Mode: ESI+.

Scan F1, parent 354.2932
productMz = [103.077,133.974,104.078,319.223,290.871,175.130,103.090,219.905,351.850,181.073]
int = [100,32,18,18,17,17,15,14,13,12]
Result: No confident formula. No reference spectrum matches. Eluted at 13.6 min.

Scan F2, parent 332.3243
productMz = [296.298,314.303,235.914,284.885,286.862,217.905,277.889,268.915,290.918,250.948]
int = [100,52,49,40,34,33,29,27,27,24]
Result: No confident formula. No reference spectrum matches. Eluted at 12.9 min.

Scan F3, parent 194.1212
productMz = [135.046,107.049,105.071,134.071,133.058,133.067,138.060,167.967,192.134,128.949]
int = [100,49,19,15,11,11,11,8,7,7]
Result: The ion is C11H16NO2+. A better scan would help confirm this. Some main peaks are unassigned, so the spectrum may be mixed. Eluted at 12.5 min.

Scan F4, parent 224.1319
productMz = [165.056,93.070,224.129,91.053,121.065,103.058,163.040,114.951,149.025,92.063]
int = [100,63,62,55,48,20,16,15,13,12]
ion = ["C9H9O3+ (C3H9N lost)","C7H9+","C12H18NO3+ (precursor)","C7H7+","C8H9O+","","","","",""]
Result: Tentative composition C12H18NO3+. (p = 0.55). Eluted at 12.3 min.

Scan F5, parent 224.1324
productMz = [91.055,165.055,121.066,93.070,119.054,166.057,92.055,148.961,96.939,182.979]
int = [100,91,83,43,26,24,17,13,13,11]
ion = ["C7H7+","C9H9O3+ (C3H9N lost)","C8H9O+","C7H9+","","","","","",""]
Result: The ion is C12H18NO3+. A better scan would help confirm this. (p = 0.97). Eluted at 12.7 min.

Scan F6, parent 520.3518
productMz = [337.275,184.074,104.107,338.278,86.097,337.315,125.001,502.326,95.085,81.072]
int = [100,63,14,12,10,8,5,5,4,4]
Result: By mass alone: 104.107 C5H14NO+, 86.097 C5H12N+. No confident formula. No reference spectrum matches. Eluted at 13.7 min.

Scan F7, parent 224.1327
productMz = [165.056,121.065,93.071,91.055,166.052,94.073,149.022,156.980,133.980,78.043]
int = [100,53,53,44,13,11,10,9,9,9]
ion = ["C9H9O3+ (C3H9N lost)","C8H9O+","C7H9+","C7H7+","","","","","",""]
Result: Tentative composition C12H18NO3+. A better scan would help confirm this. (p = 0.90). Eluted at 12.5 min.

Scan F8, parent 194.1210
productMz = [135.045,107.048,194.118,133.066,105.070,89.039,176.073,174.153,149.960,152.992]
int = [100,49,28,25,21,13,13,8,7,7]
ion = ["C8H7O2+ (C3H9N lost)","C7H7O+ (C4H9NO lost)","C11H16NO2+ (precursor)","C9H9O+ (C2H7NO lost)","C8H9+ (C3H7NO2 lost)","C7H5+","","","",""]
Result: Tentative composition C11H16NO2+. (p = 0.90). Eluted at 12.4 min.

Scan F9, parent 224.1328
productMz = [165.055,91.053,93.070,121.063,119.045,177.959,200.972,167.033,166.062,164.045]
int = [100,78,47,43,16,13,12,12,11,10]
ion = ["C9H9O3+ (C3H9N lost)","C7H7+","C7H9+","C8H9O+","","","","","",""]
Result: The ion is C12H18NO3+. A better scan would help confirm this. (p = 0.97). Eluted at 12.7 min.

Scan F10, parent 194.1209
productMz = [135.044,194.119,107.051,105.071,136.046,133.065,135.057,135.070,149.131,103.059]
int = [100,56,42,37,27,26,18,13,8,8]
ion = ["C8H7O2+ (C3H9N lost)","C11H16NO2+ (precursor)","C7H7O+ (C4H9NO lost)","C8H9+ (C3H7NO2 lost)","","C9H9O+ (C2H7NO lost)","","","",""]
Result: C11H16NO2+; most likely C11H15NO2 as [M+H]+. No structure assigned. (p = 0.84). Eluted at 12.3 min.

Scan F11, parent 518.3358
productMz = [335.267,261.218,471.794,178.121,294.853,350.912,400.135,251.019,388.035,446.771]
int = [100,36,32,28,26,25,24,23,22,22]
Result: No confident formula. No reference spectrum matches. Eluted at 12.0 min.

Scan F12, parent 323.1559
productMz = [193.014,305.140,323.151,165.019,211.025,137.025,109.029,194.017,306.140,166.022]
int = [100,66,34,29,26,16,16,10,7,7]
ion = ["C9H5O5+","C17H21O5+ (H2O lost)","C17H23O6+ (precursor)","C8H5O4+","C9H7O6+","C7H5O3+","C6H5O2+","","",""]
Result: C17H23O6+; most likely C17H22O6 as [M+H]+. No structure assigned. (p = 0.78). Eluted at 13.3 min.

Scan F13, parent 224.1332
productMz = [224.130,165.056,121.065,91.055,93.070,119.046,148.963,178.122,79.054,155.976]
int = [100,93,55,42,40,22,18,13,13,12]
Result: Precursor loses C3H9N to 165.056. No confident formula. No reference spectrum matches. Eluted at 13.0 min.

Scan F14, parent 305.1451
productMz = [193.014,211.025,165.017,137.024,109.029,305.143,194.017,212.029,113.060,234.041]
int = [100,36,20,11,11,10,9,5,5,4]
ion = ["C9H5O5+","","C8H5O4+","C7H5O3+","C6H5O2+","","","","C6H9O2+",""]
Result: C17H21O5+; most likely C17H20O5 as [M+H]+. No structure assigned. (p = 0.71). Eluted at 13.4 min.

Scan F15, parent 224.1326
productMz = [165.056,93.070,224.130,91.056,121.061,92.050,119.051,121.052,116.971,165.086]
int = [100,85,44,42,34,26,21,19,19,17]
ion = ["C9H9O3+ (C3H9N lost)","C7H9+","C12H18NO3+ (precursor)","C7H7+","","C6H6N+","C8H7O+","","",""]
Result: Tentative composition C12H18NO3+. A better scan would help confirm this. (p = 0.82). Eluted at 12.8 min.

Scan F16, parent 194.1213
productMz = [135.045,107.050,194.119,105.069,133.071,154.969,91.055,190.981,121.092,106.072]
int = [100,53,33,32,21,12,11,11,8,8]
ion = ["C8H7O2+ (C3H9N lost)","C7H7O+ (C4H9NO lost)","C11H16NO2+ (precursor)","C8H9+ (C3H7NO2 lost)","","","C7H7+","","",""]
Result: The ion is C11H16NO2+. A better scan would help confirm this. (p = 0.96). Eluted at 12.7 min.

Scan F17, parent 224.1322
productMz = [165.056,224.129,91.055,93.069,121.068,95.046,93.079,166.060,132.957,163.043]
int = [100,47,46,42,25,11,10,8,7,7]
ion = ["C9H9O3+ (C3H9N lost)","C12H18NO3+ (precursor)","C7H7+","C7H9+","","","","","",""]
Result: Tentative composition C12H18NO3+. (p = 0.64). Eluted at 12.3 min.

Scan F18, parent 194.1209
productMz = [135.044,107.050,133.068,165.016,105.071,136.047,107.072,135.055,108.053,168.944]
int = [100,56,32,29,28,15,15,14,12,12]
ion = ["C8H7O2+ (C3H9N lost)","C7H7O+ (C4H9NO lost)","","","C8H9+ (C3H7NO2 lost)","","","","",""]
Result: C11H16NO2+; most likely C11H15NO2 as [M+H]+. No structure assigned. (p = 0.84). Eluted at 12.5 min.

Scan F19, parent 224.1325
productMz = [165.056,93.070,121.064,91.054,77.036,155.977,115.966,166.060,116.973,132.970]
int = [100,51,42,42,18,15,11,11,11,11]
ion = ["C9H9O3+ (C3H9N lost)","C7H9+","C8H9O+","C7H7+","","","","","",""]
Result: The ion is C12H18NO3+. A better scan would help confirm this. (p = 0.96). Eluted at 13.3 min.

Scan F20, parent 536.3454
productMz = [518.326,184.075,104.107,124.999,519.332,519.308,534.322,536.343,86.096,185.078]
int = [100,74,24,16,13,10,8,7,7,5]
ion = ["C26H49NO7P+ (H2O lost)","","C5H14NO+","C2H6O4P+","","C26H48O8P+ (NH3 lost)","","","C5H12N+",""]
Result: C26H51NO8P+; most likely C26H50NO8P as [M+H]+. No structure assigned. (p = 0.79). Eluted at 12.2 min.

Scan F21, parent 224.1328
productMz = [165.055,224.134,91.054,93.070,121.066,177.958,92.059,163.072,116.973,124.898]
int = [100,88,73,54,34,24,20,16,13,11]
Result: No confident formula. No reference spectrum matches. Eluted at 12.7 min.

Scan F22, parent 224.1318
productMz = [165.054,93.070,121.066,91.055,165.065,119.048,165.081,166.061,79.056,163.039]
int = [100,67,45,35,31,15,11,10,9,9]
ion = ["C9H9O3+ (C3H9N lost)","C7H9+","C8H9O+","C7H7+","","C8H7O+","","","C6H7+",""]
Result: Tentative composition C12H18NO3+. (p = 0.80). Eluted at 12.2 min.

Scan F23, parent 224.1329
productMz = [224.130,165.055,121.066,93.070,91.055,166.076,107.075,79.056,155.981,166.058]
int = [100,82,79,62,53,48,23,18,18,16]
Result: The ion is C12H18NO3+. A better scan would help confirm this. Eluted at 12.9 min.

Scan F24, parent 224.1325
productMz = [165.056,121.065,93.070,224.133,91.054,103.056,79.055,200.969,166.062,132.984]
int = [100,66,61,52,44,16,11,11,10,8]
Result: Precursor loses C3H9N to 165.056. Formula candidates: C12H18NO3+, score 0.54. Top candidate: [M+H]+ of C12H17NO3. Under C12H18NO3+: fragment formulas: 165.056 C9H9O3+, 121.065 C8H9O+, 103.056 C8H7+, 93.070 C7H9+, 91.054 C7H7+, 79.055 C6H7+. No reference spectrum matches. Eluted at 13.2 min.

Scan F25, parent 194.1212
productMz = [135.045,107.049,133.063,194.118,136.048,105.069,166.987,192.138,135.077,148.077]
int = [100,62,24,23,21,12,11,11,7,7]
ion = ["C8H7O2+ (C3H9N lost)","C7H7O+ (C4H9NO lost)","","C11H16NO2+ (precursor)","","C8H9+ (C3H7NO2 lost)","","","","C9H10NO+ (C2H6O lost)"]
Result: The ion is C11H16NO2+. A better scan would help confirm this. (p = 0.91). Eluted at 11.9 min.

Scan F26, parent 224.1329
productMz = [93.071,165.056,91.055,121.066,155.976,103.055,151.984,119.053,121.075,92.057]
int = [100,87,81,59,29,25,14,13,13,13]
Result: Precursor loses C3H9N to 165.056. Formula candidates: C9H22NO3S+, score 0.65. Under C9H22NO3S+: peaks explained: 165.056 C6H13O3S+, 121.066 C8H9O+, 119.053 C5H11OS+, 103.055 C8H7+, 93.071 C7H9+, 91.055 C7H7+. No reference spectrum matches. Eluted at 12.9 min.

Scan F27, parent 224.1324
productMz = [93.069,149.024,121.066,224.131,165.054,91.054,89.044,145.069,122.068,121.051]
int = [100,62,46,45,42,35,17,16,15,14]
ion = ["C7H9+","","C8H9O+","","C9H9O3+ (C3H9N lost)","C7H7+","","","",""]
Result: The ion is C12H18NO3+. A better scan would help confirm this. (p = 0.93). Eluted at 12.4 min.

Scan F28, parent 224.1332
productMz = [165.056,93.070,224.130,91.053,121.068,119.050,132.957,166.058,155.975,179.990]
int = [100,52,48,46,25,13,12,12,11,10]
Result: Precursor loses C3H9N to 165.056. Formula candidates: C9H22NO3S+, score 0.38. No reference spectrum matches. Eluted at 13.1 min.

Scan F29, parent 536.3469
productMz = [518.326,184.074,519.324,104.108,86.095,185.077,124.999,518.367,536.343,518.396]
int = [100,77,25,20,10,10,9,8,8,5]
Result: By mass alone: 104.108 C5H14NO+, 86.095 C5H12N+. Commonly read as 104.108 (choline), though other structures fit. No confident formula. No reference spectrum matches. Eluted at 12.1 min.

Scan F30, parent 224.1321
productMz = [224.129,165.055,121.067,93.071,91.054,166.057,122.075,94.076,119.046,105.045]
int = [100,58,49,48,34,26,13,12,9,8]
ion = ["C12H18NO3+ (precursor)","C9H9O3+ (C3H9N lost)","","C7H9+","C7H7+","","","","",""]
Result: Tentative composition C12H18NO3+. (p = 0.55). Eluted at 12.2 min.

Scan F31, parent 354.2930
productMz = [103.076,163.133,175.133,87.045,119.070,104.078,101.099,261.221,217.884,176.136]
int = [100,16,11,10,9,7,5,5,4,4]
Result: By mass alone: 163.133 C8H19O3+, 119.070 C5H11O3+, 87.045 C4H7O2+. No confident formula. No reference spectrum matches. Eluted at 13.5 min.

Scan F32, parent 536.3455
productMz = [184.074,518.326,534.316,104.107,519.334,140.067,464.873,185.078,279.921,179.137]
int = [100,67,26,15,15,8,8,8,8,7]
ion = ["","C26H49NO7P+ (H2O lost)","","C5H14NO+","","","","","",""]
Result: C26H51NO8P+; most likely C26H50NO8P as [M+H]+. No structure assigned. A better scan would help confirm this. (p = 0.75). Eluted at 12.2 min.

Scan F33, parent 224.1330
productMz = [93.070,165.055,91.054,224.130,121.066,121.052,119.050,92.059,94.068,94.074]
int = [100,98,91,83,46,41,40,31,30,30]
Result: No confident formula. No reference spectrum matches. Eluted at 12.8 min.

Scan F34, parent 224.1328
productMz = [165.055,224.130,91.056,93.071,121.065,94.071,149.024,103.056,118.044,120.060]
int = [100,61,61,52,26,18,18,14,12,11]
ion = ["C9H9O3+ (C3H9N lost)","C12H18NO3+ (precursor)","C7H7+","C7H9+","C8H9O+","","","C8H7+","",""]
Result: The ion is C12H18NO3+. A better scan would help confirm this. (p = 0.96). Eluted at 12.6 min.
